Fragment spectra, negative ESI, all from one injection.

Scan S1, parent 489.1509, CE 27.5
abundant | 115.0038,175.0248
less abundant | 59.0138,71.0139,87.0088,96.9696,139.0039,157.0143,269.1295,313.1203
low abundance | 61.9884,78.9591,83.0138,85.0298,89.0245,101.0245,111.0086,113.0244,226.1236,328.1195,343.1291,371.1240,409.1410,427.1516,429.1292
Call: Precursor loses C6H8O6 to 313.1203. By mass alone: 115.0038 C4H3O4-, 111.0086 C5H3O3-, 87.0088 C3H3O3-, 83.0138 C4H3O2-, 71.0139 C3H3O2-, 59.0138 C2H3O2-. Formula candidates: C23H25N2O10-, score 0.13. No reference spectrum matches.

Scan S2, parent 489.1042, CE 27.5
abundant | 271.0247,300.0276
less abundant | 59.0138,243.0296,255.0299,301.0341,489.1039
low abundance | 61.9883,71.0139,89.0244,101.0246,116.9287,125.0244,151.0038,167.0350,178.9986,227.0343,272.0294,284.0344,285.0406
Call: [M-H]- of C23H22O12; a weak lead is CC(=O)OC1C(C)OC(Oc2c(-c3ccc(O)c(O)c3)oc3cc(O)cc(O)c3c2=O)C(O)C1O or something close to it. Class: Flavonoids. Estimated probability 0.53.
Peak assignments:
  489.1039: precursor
  300.0276: C15H8O7-•
  285.0406: C15H9O6-
  243.0296: C13H7O5-
  125.0244: C6H5O3-
  101.0246: C4H5O3-
  89.0244: C3H5O3-
  71.0139: C3H3O2-
  59.0138: C2H3O2-

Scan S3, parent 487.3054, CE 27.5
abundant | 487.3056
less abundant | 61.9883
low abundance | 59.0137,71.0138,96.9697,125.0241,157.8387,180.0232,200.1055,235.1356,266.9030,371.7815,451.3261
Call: By mass alone: 71.0138 C3H3O2-, 59.0137 C2H3O2-. No confident formula. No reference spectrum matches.

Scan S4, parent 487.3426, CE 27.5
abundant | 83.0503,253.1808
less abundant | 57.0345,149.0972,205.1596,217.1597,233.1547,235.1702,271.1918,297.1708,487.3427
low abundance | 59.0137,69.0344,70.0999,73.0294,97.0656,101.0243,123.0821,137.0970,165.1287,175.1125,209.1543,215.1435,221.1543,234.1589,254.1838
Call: Best ion formula, uncertain: C30H47O5-. Estimated probability 0.83.
Peak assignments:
  487.3427: precursor
  297.1708: C16H25O5-
  271.1918: C15H27O4-
  253.1808: C15H25O3-
  235.1702: C15H23O2-
  233.1547: C15H21O2-
  221.1543: C14H21O2-
  217.1597: C15H21O-
  209.1543: C13H21O2-
  205.1596: C14H21O-
  149.0972: C10H13O-
  137.0970: C9H13O-
  123.0821: C8H11O-
  101.0243: C4H5O3-
  97.0656: C6H9O-
  83.0503: C5H7O-
  73.0294: C3H5O2-
  57.0345: C3H5O-

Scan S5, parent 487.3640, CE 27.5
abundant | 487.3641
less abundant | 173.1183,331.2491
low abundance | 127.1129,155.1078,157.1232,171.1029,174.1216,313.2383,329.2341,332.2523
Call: Formula candidates: C27H51O7-, score 0.89. If C27H51O7-: fragments: 331.2491 C18H35O5-, 329.2341 C18H33O5-, 313.2383 C18H33O4-, 173.1183 C9H17O3-, 171.1029 C9H15O3-, 157.1232 C9H17O2-, 155.1078 C9H15O2-, 127.1129 C8H15O-. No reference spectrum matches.

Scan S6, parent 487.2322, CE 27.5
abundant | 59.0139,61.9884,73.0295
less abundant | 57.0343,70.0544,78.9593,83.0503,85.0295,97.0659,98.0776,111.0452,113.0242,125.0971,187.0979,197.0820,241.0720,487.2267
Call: By mass alone: 125.0971 C8H13O-, 113.0242 C5H5O3-, 111.0452 C6H7O2-, 97.0659 C6H9O-, 85.0295 C4H5O2-, 83.0503 C5H7O-, 73.0295 C3H5O2-, 59.0139 C2H3O2-, 57.0343 C3H5O-. No confident formula. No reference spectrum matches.

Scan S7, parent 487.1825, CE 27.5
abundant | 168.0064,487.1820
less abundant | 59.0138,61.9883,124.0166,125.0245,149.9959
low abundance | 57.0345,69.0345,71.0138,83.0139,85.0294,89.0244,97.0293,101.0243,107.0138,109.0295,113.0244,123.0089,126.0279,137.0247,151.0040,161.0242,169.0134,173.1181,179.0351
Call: Best ion formula, uncertain: C22H31O12-. Estimated probability 0.87.
Peak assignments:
  487.1820: precursor
  173.1181: C9H17O3-
  168.0064: C7H4O5-•
  137.0247: C7H5O3-
  125.0245: C6H5O3-
  124.0166: C6H4O3-•
  113.0244: C5H5O3-
  101.0243: C4H5O3-
  89.0244: C3H5O3-
  71.0138: C3H3O2-
  69.0345: C4H5O-
  59.0138: C2H3O2-

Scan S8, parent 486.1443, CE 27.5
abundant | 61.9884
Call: Formula candidates: C21H28NO10S-, score 0.87; C24H25ClN3O6-, score 0.10. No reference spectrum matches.

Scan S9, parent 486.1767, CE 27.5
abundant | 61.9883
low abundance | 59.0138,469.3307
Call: By mass alone: 59.0138 C2H3O2-. Formula candidates: C25H28NO9-, score 0.79. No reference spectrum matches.

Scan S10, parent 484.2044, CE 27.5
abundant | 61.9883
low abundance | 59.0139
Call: Formula candidates: C19H34NO13-, score 0.85; C20H38NO8S2-, score 0.09. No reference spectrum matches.

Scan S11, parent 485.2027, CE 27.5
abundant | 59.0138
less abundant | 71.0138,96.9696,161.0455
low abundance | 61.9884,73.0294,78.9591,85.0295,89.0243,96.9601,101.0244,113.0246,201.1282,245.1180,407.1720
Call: Likely formula C23H34O11 ([M-H]-, ion C23H33O11-). Estimated probability 0.74.
Peak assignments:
  407.1720: C21H27O8-
  161.0455: C6H9O5-
  113.0246: C5H5O3-
  101.0244: C4H5O3-
  89.0243: C3H5O3-
  85.0295: C4H5O2-
  71.0138: C3H3O2-
  59.0138: C2H3O2-

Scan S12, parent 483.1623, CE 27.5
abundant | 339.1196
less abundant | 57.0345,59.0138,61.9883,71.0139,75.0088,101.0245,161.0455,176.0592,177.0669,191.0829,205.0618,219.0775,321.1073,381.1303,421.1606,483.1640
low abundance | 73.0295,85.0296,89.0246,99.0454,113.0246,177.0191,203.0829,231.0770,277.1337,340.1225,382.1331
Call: Formula candidates: C21H27N2O11-, score 0.84. If C21H27N2O11-: fragment formulas: 381.1303 C17H21N2O8-, 339.1196 C15H19N2O7-, 219.0775 C11H11N2O3-, 205.0618 C10H9N2O3-, 203.0829 C11H11N2O2-, 191.0829 C10H11N2O2-, 177.0669 C9H9N2O2-, 177.0191 C9H5O4-, 161.0455 C6H9O5-, 113.0246 C5H5O3-, 101.0245 C4H5O3-, 99.0454 C5H7O2-, 89.0246 C3H5O3-, 85.0296 C4H5O2-, 75.0088 C2H3O3-, 73.0295 C3H5O2-, 71.0139 C3H3O2-, 59.0138 C2H3O2-, 57.0345 C3H5O-. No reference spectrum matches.

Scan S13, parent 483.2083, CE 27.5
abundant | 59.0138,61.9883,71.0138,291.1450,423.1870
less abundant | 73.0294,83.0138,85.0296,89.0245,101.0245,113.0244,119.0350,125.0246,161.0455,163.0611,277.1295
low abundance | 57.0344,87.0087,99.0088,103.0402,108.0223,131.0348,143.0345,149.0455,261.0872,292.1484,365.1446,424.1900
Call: Composition C20H35O13-; not identified further. Estimated probability 0.99.
Peak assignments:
  291.1450: C13H23O7-
  277.1295: C12H21O7-
  163.0611: C6H11O5-
  161.0455: C6H9O5-
  149.0455: C5H9O5-
  143.0345: C6H7O4-
  131.0348: C5H7O4-
  125.0246: C6H5O3-
  119.0350: C4H7O4-
  113.0244: C5H5O3-
  103.0402: C4H7O3-
  101.0245: C4H5O3-
  99.0088: C4H3O3-
  89.0245: C3H5O3-
  87.0087: C3H3O3-
  85.0296: C4H5O2-
  83.0138: C4H3O2-
  73.0294: C3H5O2-
  71.0138: C3H3O2-
  59.0138: C2H3O2-
  57.0344: C3H5O-

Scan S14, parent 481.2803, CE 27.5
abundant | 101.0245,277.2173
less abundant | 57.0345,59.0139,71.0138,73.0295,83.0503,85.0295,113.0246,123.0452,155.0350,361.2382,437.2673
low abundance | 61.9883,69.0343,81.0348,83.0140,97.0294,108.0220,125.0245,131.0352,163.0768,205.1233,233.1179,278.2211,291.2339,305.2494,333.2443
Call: Best ion formula, uncertain: C26H41O8-. Estimated probability 0.66.
Peak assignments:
  333.2443: C21H33O3-
  305.2494: C20H33O2-
  291.2339: C19H31O2-
  277.2173: C18H29O2-
  233.1179: C14H17O3-
  205.1233: C13H17O2-
  163.0768: C10H11O2-
  155.0350: C7H7O4-
  131.0352: C5H7O4-
  125.0245: C6H5O3-
  123.0452: C7H7O2-
  113.0246: C5H5O3-
  101.0245: C4H5O3-
  97.0294: C5H5O2-
  85.0295: C4H5O2-
  83.0503: C5H7O-
  83.0140: C4H3O2-
  81.0348: C5H5O-
  73.0295: C3H5O2-
  71.0138: C3H3O2-
  69.0343: C4H5O-
  59.0139: C2H3O2-
  57.0345: C3H5O-

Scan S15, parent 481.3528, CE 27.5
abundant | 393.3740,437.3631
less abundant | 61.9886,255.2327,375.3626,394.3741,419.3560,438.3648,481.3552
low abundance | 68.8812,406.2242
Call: Composition C28H49O6-; not identified further.

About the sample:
Organism listed for the study: Laurus nobilis
MS platform: Q Exactive
Dataset: Reference metabolome of Laurus nobilis, several tissues, redundant spectra removed
